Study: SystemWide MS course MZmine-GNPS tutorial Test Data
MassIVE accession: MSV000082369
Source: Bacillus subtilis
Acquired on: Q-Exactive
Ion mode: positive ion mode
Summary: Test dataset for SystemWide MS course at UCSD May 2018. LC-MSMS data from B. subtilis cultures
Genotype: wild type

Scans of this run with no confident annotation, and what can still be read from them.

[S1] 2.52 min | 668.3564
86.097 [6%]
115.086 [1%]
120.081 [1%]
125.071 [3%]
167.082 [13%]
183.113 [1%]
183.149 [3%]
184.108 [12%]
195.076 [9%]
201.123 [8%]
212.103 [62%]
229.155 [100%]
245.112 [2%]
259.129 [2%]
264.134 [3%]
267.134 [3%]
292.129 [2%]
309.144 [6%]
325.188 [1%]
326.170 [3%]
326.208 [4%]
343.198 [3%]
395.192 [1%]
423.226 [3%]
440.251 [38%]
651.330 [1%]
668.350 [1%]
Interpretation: Small ions: 167.082 C8H11N2O2+, 86.097 C5H12N+.

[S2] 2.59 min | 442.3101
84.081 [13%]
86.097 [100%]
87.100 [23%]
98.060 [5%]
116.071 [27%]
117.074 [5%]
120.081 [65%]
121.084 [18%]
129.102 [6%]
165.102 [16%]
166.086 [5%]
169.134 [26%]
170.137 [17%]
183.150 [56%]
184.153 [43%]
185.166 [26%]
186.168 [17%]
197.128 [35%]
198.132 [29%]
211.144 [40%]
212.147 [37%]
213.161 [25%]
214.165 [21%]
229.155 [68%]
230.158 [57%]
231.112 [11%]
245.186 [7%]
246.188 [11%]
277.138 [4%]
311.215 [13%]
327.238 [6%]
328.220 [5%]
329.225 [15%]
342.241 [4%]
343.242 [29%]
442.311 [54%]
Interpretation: Small ions: 169.134 C9H17N2O+, 165.102 C9H13N2O+, 129.102 C6H13N2O+, 120.081 C8H10N+, 116.071 C5H10NO2+, 86.097 C5H12N+, 84.081 C5H10N+.

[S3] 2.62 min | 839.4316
81.071 [2%]
86.097 [14%] = C5H12N+
120.081 [5%] = C8H10N+
127.087 [11%] = C6H11N2O+
136.076 [9%] = C8H10NO+
155.082 [92%] = C7H11N2O2+
156.086 [3%]
159.871 [2%]
171.149 [3%]
182.082 [2%]
183.076 [4%] = C8H11N2O3+
183.149 [100%] = C10H19N2O+
184.153 [9%]
187.072 [3%]
211.144 [5%] = C11H19N2O2+
217.134 [27%] = C13H17N2O+
229.155 [3%]
230.114 [12%] = C9H16N3O4+
231.097 [43%] = C9H15N2O5+
231.118 [3%]
240.170 [16%] = C12H22N3O2+
245.128 [17%] = C14H17N2O2+
252.134 [45%] = C12H18N3O3+
253.138 [3%]
268.165 [3%]
284.124 [12%] = C12H18N3O5+
337.223 [86%]
338.227 [12%]
365.218 [45%]
366.221 [4%]
369.211 [3%]
594.319 [3%]
595.312 [57%]
609.341 [14%]
799.904 [2%]
839.440 [42%] = C41H59N8O11+ (precursor)
Interpretation: Tentative composition C41H59N8O11+. (p = 0.61).
Ranked candidates for C41H58N8O11 [M+H]+: CCC(C)C(NC(=O)C1CCCN1C(=O)CNC(=O)C1CCCN1C(=O)C(Cc1ccccc1)NC(=O)C1CCCN1)C(=O)N1CCCC1C(=O)NC(CC(=O)O)C(=O)O (in silico), p=0.13; not listed, p=0.87

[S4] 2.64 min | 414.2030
84.081 [2%]
86.097 [5%] = C5H12N+
110.071 [1%]
120.081 [100%] = C8H10N+
129.102 [3%]
158.096 [2%]
159.091 [5%] = C10H11N2+
166.087 [20%] = C9H12NO2+
176.107 [87%] = C11H14NO+
186.092 [10%] = C12H12NO+
203.118 [5%] = C12H15N2O+
221.129 [63%] = C12H17N2O2+ (C10H11NO3 lost)
231.113 [6%] = C13H15N2O2+ (C9H13NO3 lost)
249.123 [38%] = C13H17N2O3+ (C9H11NO2 lost)
267.133 [21%] = C13H19N2O4+ (C9H9NO lost)
277.117 [4%] = C14H17N2O4+ (C8H11NO lost)
299.159 [2%]
396.191 [5%] = C22H26N3O4+ (H2O lost)
Interpretation: Likely Phe-Thr-Phe, CC(O)C(NC(=O)C(N)Cc1ccccc1)C(=O)NC(Cc1ccccc1)C(=O)O or a close isomer (C22H27N3O5, [M+H]+). Class: Polypeptides. (p = 0.74).
Ranked candidates for C22H27N3O5 [M+H]+: Phe-Thr-Phe, CC(O)C(NC(=O)C(N)Cc1ccccc1)C(=O)NC(Cc1ccccc1)C(=O)O, p=0.74; not listed, p=0.26

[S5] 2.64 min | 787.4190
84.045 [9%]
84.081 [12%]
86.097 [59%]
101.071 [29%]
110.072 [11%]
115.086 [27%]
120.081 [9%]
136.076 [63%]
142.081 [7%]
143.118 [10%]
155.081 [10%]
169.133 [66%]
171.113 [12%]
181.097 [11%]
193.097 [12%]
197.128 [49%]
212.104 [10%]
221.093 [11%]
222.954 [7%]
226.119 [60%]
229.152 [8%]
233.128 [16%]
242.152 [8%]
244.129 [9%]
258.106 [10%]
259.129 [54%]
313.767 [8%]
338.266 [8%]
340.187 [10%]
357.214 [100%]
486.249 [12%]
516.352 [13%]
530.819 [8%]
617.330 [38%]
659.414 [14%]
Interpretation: Small ions: 171.113 C8H15N2O2+, 169.133 C9H17N2O+, 155.081 C7H11N2O2+, 143.118 C7H15N2O+, 136.076 C8H10NO+, 120.081 C8H10N+, 115.086 C5H11N2O+, 101.071 C4H9N2O+, 86.097 C5H12N+, 84.081 C5H10N+, 84.045 C4H6NO+.

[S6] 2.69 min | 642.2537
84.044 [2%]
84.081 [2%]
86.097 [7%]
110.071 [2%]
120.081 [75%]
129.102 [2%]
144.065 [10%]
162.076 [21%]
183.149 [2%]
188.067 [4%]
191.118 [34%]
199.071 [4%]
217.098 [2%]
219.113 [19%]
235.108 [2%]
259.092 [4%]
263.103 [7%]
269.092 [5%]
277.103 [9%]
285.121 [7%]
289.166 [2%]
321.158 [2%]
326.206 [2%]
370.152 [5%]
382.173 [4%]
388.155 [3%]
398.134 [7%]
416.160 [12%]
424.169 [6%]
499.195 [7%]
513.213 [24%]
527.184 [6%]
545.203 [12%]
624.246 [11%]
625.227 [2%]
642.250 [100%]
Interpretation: Precursor loses H2O to 624.246, C5H7NO3 to 513.213. Small ions: 162.076 C6H12NO4+, 144.065 C6H10NO3+, 120.081 C8H10N+, 86.097 C5H12N+.

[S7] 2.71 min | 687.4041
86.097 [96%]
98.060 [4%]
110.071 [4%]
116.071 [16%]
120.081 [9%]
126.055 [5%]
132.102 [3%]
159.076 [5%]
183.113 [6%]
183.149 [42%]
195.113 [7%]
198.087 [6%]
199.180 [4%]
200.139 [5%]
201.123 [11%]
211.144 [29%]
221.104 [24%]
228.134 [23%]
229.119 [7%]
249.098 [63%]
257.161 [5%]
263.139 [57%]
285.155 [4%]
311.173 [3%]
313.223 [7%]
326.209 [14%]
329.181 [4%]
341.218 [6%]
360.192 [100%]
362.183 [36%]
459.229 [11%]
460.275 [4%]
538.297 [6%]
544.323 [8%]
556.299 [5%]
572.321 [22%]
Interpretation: Small ions: 126.055 C6H8NO2+, 120.081 C8H10N+, 116.071 C5H10NO2+, 86.097 C5H12N+.

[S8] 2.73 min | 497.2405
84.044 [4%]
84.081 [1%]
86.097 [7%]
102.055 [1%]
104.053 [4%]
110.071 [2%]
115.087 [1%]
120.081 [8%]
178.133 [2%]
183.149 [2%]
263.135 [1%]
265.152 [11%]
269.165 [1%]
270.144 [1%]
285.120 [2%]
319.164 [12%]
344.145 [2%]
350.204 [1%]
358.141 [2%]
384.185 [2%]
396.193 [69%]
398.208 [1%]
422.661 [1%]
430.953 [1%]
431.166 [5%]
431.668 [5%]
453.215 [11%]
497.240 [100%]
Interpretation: Small ions: 120.081 C8H10N+, 86.097 C5H12N+, 84.044 C4H6NO+.
